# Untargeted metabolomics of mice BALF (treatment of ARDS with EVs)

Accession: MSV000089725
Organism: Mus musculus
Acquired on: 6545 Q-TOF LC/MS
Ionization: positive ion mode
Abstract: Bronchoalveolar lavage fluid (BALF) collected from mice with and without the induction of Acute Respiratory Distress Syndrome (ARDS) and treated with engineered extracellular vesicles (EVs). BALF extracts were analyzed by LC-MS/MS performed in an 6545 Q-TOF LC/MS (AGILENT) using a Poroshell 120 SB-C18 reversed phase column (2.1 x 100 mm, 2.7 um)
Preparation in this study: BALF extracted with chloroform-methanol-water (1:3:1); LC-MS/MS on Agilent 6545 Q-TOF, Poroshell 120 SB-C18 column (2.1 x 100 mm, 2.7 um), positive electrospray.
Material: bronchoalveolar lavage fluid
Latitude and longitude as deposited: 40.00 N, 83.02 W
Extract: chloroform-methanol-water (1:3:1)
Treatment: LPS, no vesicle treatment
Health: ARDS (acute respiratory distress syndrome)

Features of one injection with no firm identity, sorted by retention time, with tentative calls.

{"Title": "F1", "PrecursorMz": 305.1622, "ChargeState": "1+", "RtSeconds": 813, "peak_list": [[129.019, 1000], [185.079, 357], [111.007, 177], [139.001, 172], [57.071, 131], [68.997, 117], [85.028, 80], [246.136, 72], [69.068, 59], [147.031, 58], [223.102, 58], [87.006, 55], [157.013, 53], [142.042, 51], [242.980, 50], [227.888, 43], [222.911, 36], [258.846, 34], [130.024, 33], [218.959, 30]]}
Ranked ion formulas (unconfirmed): C15H21N4O3+ 0.24.

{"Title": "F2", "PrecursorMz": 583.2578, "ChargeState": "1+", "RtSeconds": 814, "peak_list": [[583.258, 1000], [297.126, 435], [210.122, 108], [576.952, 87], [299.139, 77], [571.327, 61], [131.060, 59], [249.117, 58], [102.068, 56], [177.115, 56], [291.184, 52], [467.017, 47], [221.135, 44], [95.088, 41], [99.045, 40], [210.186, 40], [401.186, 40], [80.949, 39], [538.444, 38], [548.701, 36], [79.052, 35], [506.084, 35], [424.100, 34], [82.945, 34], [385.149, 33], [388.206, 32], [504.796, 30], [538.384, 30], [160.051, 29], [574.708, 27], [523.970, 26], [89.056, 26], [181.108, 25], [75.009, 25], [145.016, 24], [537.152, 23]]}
Tentative composition C33H35N4O6+. Confidence 0.76.
Annotated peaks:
  99.045: C5H7O2+
  131.060: C8H7N2+
  160.051: C8H6N3O+
  210.186: C13H24NO+
  221.135: C17H17+
  299.139: C17H19N2O3+
  385.149: C19H21N4O5+ loss of C14H14O
  401.186: C25H25N2O3+ loss of C8H10N2O3
  583.258: C33H35N4O6+ (precursor)

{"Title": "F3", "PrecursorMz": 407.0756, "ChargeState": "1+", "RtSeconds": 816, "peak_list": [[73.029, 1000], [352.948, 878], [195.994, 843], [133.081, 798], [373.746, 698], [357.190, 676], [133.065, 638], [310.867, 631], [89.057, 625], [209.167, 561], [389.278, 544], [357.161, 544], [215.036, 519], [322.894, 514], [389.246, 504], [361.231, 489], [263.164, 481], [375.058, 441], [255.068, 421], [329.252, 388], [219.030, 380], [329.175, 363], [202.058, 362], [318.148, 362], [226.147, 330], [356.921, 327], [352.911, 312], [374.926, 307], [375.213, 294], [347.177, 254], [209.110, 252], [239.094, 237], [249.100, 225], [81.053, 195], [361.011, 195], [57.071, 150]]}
No annotation.

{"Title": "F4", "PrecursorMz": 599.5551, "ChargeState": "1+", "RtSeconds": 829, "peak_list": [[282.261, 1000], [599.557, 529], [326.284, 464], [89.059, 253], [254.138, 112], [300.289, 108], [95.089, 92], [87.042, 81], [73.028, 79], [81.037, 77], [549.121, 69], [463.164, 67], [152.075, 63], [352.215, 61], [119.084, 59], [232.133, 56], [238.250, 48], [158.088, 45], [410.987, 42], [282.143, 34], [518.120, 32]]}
Not annotated.

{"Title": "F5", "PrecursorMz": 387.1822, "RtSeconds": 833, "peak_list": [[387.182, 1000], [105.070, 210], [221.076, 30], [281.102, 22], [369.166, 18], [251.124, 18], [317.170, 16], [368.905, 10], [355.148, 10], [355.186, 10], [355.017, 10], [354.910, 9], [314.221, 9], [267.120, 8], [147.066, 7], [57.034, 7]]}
Tentative composition C22H27O6+. A better scan would help confirm this. Confidence 0.72.
Annotated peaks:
  105.070: C8H9+
  281.102: C14H17O6+ loss of C8H10
  387.182: C22H27O6+ (precursor)
Chance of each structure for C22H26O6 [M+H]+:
  Cc1ccc(C2OC3COC(c4ccc(C)cc4)OC3C(C(O)CO)O2)cc1, p=0.25
  Cc1cccc(C2OC3COC(c4cccc(C)c4)OC3C(C(O)CO)O2)c1, p=0.08
  Cc1ccc(C2OC3COC(c4ccccc4C)OC3C(C(O)CO)O2)cc1, p=0.07
  none of these, p=0.60

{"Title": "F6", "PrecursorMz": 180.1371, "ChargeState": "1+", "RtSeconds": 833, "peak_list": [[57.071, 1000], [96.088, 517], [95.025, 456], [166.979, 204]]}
Ion formula C9H19NNaO+; adduct and structure open. This ion alone may not settle the call. Much of the strong signal is not assigned to this ion.

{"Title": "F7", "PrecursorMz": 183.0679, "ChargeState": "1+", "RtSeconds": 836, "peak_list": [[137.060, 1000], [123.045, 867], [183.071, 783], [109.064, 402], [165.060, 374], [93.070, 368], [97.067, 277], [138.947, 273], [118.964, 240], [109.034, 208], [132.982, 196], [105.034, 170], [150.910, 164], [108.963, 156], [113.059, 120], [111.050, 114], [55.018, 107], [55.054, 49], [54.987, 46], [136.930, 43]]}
Precursor loses C3H2O3 to 97.067.

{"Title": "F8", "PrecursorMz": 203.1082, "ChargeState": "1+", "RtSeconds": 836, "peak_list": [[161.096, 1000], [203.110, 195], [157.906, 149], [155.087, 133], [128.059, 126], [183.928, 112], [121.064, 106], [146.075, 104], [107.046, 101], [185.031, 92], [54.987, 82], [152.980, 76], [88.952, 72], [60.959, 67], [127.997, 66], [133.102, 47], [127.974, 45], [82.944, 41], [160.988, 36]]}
Ion C13H15O2+, likely [M+H]+ of C13H14O2; structure open. Confidence 0.70.
Annotated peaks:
  121.064: C8H9O+ loss of C5H6O
  133.102: C10H13+ loss of C3H2O2
  155.087: C12H11+ loss of CH4O2
  161.096: C11H13O+ loss of C2H2O
Chance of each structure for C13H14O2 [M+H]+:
  octadecanoyl-[ACP], C=C(C)C1Cc2cc(C(C)=O)ccc2O1, p=0.15
  CC(=O)c1ccc2c(c1)C=CC(C)(C)O2, p=0.07
  none of these, p=0.78
